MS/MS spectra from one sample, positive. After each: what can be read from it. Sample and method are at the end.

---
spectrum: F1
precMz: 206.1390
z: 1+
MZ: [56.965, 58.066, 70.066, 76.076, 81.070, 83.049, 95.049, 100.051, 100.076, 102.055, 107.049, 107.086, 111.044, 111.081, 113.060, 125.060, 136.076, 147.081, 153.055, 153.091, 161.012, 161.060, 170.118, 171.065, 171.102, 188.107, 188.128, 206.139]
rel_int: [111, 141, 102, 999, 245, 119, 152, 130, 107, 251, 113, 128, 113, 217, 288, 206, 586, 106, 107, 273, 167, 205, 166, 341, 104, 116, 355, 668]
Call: [M+H]+ of C9H19NO4; probably Dexpanthenol, CC(C)(CO)C(O)C(=O)NCCCO or a near isomer. Retention 38 s.
Annotated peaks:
- 58.066: C3H8N+
- 70.066: C4H8N+
- 76.076: C3H10NO+
- 81.070: C6H9+
- 83.049: C5H7O+
- 95.049: C6H7O+
- 100.076: C5H10NO+
- 102.055: C4H8NO2+
- 107.049: C7H7O+
- 107.086: C8H11+
- 111.044: C6H7O2+
- 111.081: C7H11O+
- 113.060: C6H9O2+
- 125.060: C7H9O2+
- 136.076: C8H10NO+
- 153.091: C9H13O2+
- 170.118: C9H16NO2+
- 171.102: C9H15O3+
- 188.128: C9H18NO3+
- 206.139: C9H20NO4+ precursor
Structure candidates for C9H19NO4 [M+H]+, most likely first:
- Dexpanthenol, CC(C)(CO)C(O)C(=O)NCCCO: 0.33
- CC(C)(CO)C(O)C(=O)OCCCN (in silico): 0.03
- something else: 0.64

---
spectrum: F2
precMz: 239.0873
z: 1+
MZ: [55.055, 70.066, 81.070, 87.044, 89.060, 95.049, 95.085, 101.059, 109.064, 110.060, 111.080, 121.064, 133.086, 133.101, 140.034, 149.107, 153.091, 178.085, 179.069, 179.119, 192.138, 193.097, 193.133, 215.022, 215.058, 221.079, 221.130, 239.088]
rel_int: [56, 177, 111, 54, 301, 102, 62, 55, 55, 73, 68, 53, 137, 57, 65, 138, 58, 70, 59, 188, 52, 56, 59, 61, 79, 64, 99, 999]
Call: Low-mass fragments fit 95.085 C7H11+, 89.060 C4H9O2+, 87.044 C4H7O2+, 81.070 C6H9+, 70.066 C4H8N+, 55.055 C4H7+. No confident formula. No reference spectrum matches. Retention 40 s.

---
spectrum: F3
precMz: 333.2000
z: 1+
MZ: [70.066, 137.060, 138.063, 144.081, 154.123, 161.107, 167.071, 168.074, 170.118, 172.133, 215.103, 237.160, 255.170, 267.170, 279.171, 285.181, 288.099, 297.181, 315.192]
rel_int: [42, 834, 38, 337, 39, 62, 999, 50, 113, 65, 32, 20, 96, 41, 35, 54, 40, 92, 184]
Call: Formula candidates: C15H29N2O6+, score 0.83. If right, neutral C15H28N2O6, [M+H]+. Under C15H29N2O6+: peaks explained: 315.192 C15H27N2O5+, 297.181 C15H25N2O4+, 285.181 C14H25N2O4+, 267.170 C14H23N2O3+, 255.170 C13H23N2O3+, 172.133 C9H18NO2+, 170.118 C9H16NO2+, 167.071 C9H11O3+, 161.107 C10H13N2+, 144.081 C10H10N+, 137.060 C8H9O2+, 70.066 C4H8N+. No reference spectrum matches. Retention 84 s.

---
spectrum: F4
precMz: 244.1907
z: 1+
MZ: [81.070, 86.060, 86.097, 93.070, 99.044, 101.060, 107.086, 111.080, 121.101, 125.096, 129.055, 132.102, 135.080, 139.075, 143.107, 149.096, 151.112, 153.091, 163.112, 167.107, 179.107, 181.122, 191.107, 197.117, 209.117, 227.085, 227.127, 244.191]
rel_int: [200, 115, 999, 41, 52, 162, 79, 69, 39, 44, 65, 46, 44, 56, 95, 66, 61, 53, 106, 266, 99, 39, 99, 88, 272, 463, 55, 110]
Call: Likely formula C13H25NO3 ([M+H]+, ion C13H26NO3+). Retention 118 s.
Annotated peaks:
- 81.070: C6H9+
- 86.060: C4H8NO+
- 86.097: C5H12N+
- 93.070: C7H9+
- 99.044: C5H7O2+
- 101.060: C5H9O2+
- 107.086: C8H11+
- 111.080: C7H11O+
- 129.055: C6H9O3+
- 132.102: C6H14NO2+
- 143.107: C8H15O2+
- 149.096: C10H13O+
- 151.112: C10H15O+
- 163.112: C11H15O+
- 167.107: C10H15O2+
- 244.191: C13H26NO3+ precursor

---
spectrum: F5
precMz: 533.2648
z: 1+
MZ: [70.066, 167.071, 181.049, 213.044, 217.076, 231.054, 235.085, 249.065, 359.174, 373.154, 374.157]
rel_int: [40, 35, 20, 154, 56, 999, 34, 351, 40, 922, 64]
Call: Formula candidates: C31H37N2O6+, score 0.13. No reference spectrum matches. Retention 142 s.

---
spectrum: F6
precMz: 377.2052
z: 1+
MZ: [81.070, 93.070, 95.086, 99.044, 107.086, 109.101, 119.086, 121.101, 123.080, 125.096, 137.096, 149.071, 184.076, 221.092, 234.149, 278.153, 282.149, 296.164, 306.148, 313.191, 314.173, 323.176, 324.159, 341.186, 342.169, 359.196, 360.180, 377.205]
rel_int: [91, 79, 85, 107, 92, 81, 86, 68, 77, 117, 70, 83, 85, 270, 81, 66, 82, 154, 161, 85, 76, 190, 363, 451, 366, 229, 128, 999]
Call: Tentative composition C20H29N2O5+. Retention 176 s.
Annotated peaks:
- 81.070: C6H9+
- 93.070: C7H9+
- 95.086: C7H11+
- 99.044: C5H7O2+
- 107.086: C8H11+
- 109.101: C8H13+
- 119.086: C9H11+
- 137.096: C9H13O+
- 149.071: C8H9N2O+
- 184.076: C12H10NO+
- 221.092: C11H13N2O3+
- 234.149: C14H20NO2+
- 278.153: C19H20NO+
- 282.149: C18H20NO2+
- 296.164: C19H22NO2+
- 306.148: C20H20NO2+
- 313.191: C19H25N2O2+
- 314.173: C19H24NO3+
- 323.176: C20H23N2O2+
- 324.159: C20H22NO3+
- 341.186: C20H25N2O3+
- 342.169: C20H24NO4+
- 359.196: C20H27N2O4+
- 360.180: C20H26NO5+
- 377.205: C20H29N2O5+ precursor

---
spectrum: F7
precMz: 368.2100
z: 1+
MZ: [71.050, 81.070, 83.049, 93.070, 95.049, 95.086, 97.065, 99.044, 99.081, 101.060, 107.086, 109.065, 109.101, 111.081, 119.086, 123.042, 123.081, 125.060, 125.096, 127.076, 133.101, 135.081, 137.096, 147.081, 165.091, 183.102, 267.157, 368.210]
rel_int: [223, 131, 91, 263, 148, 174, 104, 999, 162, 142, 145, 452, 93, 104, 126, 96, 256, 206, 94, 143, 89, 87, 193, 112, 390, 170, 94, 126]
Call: Low-mass fragments fit 119.086 C9H11+, 109.101 C8H13+, 107.086 C8H11+, 95.086 C7H11+, 93.070 C7H9+, 81.070 C6H9+, 71.050 C4H7O+. Formula candidates: C16H34NO6S+, score 0.29; C19H31ClN3O2+, score 0.10. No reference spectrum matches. Retention 199 s.

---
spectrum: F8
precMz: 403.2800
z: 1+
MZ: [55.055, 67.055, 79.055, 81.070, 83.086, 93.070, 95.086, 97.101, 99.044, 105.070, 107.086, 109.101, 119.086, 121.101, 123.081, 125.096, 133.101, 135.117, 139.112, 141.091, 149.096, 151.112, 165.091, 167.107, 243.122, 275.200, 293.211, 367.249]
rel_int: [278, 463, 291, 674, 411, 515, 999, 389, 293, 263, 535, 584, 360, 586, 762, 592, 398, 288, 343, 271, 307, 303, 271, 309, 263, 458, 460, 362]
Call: Tentative composition C20H39N2O6+. Another ion of the same compound would help confirm this. Retention 216 s.
Annotated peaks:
- 55.055: C4H7+
- 67.055: C5H7+
- 79.055: C6H7+
- 81.070: C6H9+
- 83.086: C6H11+
- 93.070: C7H9+
- 95.086: C7H11+
- 97.101: C7H13+
- 99.044: C5H7O2+
- 105.070: C8H9+
- 107.086: C8H11+
- 109.101: C8H13+
- 119.086: C9H11+
- 135.117: C10H15+
- 139.112: C9H15O+
- 141.091: C8H13O2+
- 149.096: C10H13O+
- 151.112: C10H15O+
- 165.091: C10H13O2+
- 167.107: C10H15O2+
- 243.122: C12H19O5+
- 275.200: C18H27O2+
- 293.211: C18H29O3+

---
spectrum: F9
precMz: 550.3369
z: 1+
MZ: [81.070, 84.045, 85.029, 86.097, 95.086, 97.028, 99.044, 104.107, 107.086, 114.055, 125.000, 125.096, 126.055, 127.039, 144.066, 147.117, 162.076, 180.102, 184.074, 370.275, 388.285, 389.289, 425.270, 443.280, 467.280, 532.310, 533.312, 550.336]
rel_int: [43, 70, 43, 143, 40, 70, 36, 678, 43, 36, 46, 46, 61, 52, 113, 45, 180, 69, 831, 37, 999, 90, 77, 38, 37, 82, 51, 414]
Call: Precursor loses C6H10O5 to 388.285. Formula candidates: C30H48NO8+, score 0.58. Under C30H48NO8+: main product ions: 533.312 C30H45O8+, 425.270 C27H37O4+, 388.285 C24H38NO3+, 180.102 C10H14NO2+, 162.076 C6H12NO4+, 147.117 C11H15+, 127.039 C6H7O3+, 107.086 C8H11+, 97.028 C5H5O2+, 95.086 C7H11+, 85.029 C4H5O2+, 81.070 C6H9+. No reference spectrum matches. Retention 217 s.

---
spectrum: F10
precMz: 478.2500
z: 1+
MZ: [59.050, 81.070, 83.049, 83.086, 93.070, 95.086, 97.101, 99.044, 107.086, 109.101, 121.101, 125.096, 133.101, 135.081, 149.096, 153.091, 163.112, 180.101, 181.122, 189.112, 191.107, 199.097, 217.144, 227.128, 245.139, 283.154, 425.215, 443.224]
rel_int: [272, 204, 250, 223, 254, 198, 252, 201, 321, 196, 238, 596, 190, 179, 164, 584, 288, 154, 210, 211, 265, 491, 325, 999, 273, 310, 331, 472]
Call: Low-mass fragments fit 109.101 C8H13+, 107.086 C8H11+, 97.101 C7H13+, 95.086 C7H11+, 93.070 C7H9+, 83.086 C6H11+, 81.070 C6H9+, 59.050 C3H7O+. No confident formula. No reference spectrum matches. Retention 220 s.

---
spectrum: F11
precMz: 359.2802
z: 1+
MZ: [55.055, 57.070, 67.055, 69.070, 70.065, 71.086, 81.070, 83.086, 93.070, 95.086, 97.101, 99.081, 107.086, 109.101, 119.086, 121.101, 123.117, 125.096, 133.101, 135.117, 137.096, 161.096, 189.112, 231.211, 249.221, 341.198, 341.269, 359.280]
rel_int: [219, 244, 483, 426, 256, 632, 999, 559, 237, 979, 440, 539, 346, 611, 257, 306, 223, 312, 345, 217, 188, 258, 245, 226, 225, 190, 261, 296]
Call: Precursor loses H2O to 341.269. Low-mass fragments fit 135.117 C10H15+, 123.117 C9H15+, 119.086 C9H11+, 109.101 C8H13+, 107.086 C8H11+, 97.101 C7H13+, 95.086 C7H11+, 93.070 C7H9+, 83.086 C6H11+, 81.070 C6H9+, 71.086 C5H11+, 70.065 C4H8N+, 69.070 C5H9+, 67.055 C5H7+, 57.070 C4H9+, 55.055 C4H7+. Formula candidates: C21H35N4O+, score 0.09. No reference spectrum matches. Retention 278 s.

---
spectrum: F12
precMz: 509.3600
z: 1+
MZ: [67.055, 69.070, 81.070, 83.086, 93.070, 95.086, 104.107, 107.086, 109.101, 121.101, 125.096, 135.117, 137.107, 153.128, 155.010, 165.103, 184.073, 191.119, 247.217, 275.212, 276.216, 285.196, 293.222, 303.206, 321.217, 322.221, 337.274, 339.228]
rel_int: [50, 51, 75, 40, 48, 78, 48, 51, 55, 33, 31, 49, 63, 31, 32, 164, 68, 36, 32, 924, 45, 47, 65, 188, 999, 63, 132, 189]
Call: Low-mass fragments fit 137.107 C8H13N2+, 109.101 C8H13+, 107.086 C8H11+, 95.086 C7H11+, 81.070 C6H9+, 69.070 C5H9+. Formula candidates: C28H49N2O6+, score 0.15. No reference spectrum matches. Retention 303 s.

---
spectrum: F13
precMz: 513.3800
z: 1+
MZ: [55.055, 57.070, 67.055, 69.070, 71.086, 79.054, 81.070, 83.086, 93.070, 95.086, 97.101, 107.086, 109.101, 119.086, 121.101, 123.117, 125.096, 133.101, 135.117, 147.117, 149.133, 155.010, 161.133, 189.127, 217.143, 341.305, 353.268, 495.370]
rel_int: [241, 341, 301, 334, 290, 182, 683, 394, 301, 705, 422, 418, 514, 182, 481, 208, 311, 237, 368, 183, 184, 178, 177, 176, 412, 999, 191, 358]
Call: Precursor loses H2O to 495.370. Formula candidates: C29H53O7+, score 0.86; C30H49N4O3+, score 0.09. If right, neutral C29H52O7, [M+H]+. Under C29H53O7+: assigned ions: 495.370 C29H51O6+, 353.268 C21H37O4+, 341.305 C21H41O3+, 217.143 C11H21O4+, 189.127 C13H17O+, 161.133 C12H17+, 149.133 C11H17+, 147.117 C11H15+, 135.117 C10H15+, 123.117 C9H15+, 119.086 C9H11+, 109.101 C8H13+, 107.086 C8H11+, 97.101 C7H13+, 95.086 C7H11+, 93.070 C7H9+, 83.086 C6H11+, 81.070 C6H9+, 79.054 C6H7+, 71.086 C5H11+, 69.070 C5H9+, 67.055 C5H7+, 57.070 C4H9+, 55.055 C4H7+. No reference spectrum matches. Retention 330 s.

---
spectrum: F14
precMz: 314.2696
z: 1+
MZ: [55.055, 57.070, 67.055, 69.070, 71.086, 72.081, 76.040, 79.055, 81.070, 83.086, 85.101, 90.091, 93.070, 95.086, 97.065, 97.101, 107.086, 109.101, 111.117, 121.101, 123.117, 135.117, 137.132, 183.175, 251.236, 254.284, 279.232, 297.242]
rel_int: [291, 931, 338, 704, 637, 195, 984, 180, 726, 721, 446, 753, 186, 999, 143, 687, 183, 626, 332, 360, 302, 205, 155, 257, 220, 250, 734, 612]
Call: [M+H]+ of C18H35NO3; probably N-palmitoylglycine, CCCCCCCCCCCCCCCC(=O)NCC(=O)O or a near isomer. Retention 332 s.
Annotated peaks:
- 55.055: C4H7+
- 57.070: C4H9+
- 67.055: C5H7+
- 69.070: C5H9+
- 71.086: C5H11+
- 72.081: C4H10N+
- 76.040: C2H6NO2+
- 79.055: C6H7+
- 81.070: C6H9+
- 83.086: C6H11+
- 85.101: C6H13+
- 90.091: C4H12NO+
- 93.070: C7H9+
- 95.086: C7H11+
- 97.065: C6H9O+
- 97.101: C7H13+
- 107.086: C8H11+
- 109.101: C8H13+
- 111.117: C8H15+
- 123.117: C9H15+
- 135.117: C10H15+
- 137.132: C10H17+
- 183.175: C12H23O+
- 251.236: C17H31O+
- 279.232: C18H31O2+
- 297.242: C18H33O3+
Structure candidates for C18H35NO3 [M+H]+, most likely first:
- N-palmitoylglycine, CCCCCCCCCCCCCCCC(=O)NCC(=O)O: 0.46
- something else: 0.54

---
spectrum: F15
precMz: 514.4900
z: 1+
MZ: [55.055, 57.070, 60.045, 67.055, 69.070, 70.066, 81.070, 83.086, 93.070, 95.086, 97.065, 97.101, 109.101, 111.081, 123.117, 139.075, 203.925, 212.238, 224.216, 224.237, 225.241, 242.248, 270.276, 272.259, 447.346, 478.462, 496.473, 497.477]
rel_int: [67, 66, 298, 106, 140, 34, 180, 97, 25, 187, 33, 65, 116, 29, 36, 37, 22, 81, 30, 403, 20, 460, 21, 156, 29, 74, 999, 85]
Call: Low-mass fragments fit 109.101 C8H13+, 97.101 C7H13+, 95.086 C7H11+, 83.086 C6H11+, 81.070 C6H9+, 69.070 C5H9+, 67.055 C5H7+, 60.045 C2H6NO+, 57.070 C4H9+, 55.055 C4H7+. No confident formula. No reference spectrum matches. Retention 396 s.

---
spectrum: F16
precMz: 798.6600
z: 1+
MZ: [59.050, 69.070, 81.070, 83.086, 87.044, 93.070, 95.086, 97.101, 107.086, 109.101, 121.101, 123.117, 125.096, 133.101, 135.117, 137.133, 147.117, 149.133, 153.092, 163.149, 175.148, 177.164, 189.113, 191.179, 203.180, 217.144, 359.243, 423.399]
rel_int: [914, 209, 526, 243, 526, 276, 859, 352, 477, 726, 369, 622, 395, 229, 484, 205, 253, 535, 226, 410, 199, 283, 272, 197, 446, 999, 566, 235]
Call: Low-mass fragments fit 163.149 C12H19+, 149.133 C11H17+, 147.117 C11H15+, 137.133 C10H17+, 135.117 C10H15+, 123.117 C9H15+, 109.101 C8H13+, 107.086 C8H11+, 97.101 C7H13+, 95.086 C7H11+, 93.070 C7H9+, 87.044 C4H7O2+, 83.086 C6H11+, 81.070 C6H9+, 69.070 C5H9+, 59.050 C3H7O+. No confident formula. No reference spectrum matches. Retention 406 s.

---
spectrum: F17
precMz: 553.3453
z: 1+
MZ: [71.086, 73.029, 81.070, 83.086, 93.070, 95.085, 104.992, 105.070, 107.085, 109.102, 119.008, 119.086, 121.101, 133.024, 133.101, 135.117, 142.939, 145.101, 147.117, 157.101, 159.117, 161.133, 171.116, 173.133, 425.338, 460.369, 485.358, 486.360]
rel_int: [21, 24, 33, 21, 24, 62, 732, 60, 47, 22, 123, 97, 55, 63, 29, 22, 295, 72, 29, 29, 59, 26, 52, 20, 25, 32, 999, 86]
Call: Low-mass fragments fit 171.116 C13H15+, 159.117 C12H15+, 145.101 C11H13+, 119.086 C9H11+, 105.070 C8H9+, 95.085 C7H11+. No confident formula. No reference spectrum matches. Retention 434 s.

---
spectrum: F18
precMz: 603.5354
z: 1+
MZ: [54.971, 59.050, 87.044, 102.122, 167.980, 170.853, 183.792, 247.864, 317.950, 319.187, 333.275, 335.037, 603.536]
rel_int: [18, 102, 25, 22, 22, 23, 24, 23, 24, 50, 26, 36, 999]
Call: Composition C39H71O4+; not identified further. This scan alone may not settle the call. Retention 440 s.

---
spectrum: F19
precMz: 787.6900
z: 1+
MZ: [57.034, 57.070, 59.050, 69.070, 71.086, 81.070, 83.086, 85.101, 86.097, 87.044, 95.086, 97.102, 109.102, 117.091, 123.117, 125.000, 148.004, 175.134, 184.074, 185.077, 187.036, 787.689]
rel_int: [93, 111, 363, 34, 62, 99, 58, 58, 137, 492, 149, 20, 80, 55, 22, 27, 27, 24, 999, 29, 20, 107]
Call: Low-mass fragments fit 109.102 C8H13+, 95.086 C7H11+, 87.044 C4H7O2+, 86.097 C5H12N+, 85.101 C6H13+, 83.086 C6H11+, 81.070 C6H9+, 71.086 C5H11+, 59.050 C3H7O+, 57.070 C4H9+, 57.034 C3H5O+. No confident formula. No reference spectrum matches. Retention 444 s.

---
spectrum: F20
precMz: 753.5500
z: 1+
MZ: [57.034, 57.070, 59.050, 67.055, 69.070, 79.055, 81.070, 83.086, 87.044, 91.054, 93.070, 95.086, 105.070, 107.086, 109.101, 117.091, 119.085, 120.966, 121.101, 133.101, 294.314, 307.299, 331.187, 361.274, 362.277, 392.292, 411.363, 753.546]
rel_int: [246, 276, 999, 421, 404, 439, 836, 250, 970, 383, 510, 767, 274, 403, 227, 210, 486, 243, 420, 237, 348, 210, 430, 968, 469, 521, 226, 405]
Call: Low-mass fragments fit 119.085 C9H11+, 109.101 C8H13+, 107.086 C8H11+, 105.070 C8H9+, 95.086 C7H11+, 93.070 C7H9+, 91.054 C7H7+, 87.044 C4H7O2+, 83.086 C6H11+, 81.070 C6H9+, 79.055 C6H7+, 69.070 C5H9+, 67.055 C5H7+, 59.050 C3H7O+, 57.070 C4H9+, 57.034 C3H5O+. No confident formula. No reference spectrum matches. Retention 459 s.

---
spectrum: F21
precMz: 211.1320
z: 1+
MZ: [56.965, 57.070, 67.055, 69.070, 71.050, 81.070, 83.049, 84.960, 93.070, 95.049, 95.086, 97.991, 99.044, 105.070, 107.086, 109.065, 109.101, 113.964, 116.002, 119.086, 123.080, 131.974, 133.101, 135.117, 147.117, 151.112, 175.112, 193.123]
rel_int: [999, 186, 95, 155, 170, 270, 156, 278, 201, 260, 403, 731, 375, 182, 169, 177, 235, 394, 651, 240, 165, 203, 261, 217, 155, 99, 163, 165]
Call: Tentative composition C12H19O3+. Retention 540 s.
Annotated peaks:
- 57.070: C4H9+
- 67.055: C5H7+
- 69.070: C5H9+
- 71.050: C4H7O+
- 81.070: C6H9+
- 83.049: C5H7O+
- 93.070: C7H9+
- 95.049: C6H7O+
- 95.086: C7H11+
- 99.044: C5H7O2+
- 105.070: C8H9+
- 107.086: C8H11+
- 109.065: C7H9O+
- 109.101: C8H13+
- 119.086: C9H11+
- 135.117: C10H15+
- 147.117: C11H15+
- 151.112: C10H15O+
- 175.112: C12H15O+
- 193.123: C12H17O2+

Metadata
Species: Homo sapiens
Acquired on: Q Exactive
Preparation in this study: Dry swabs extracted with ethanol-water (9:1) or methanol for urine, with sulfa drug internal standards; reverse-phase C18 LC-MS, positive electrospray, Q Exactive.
Run details: method: C18 positive ESI, Q Exactive; clinical group: healthy; extract: ethanol-water (9:1); material: feces
Title: Amerindians UrbanizationGradient
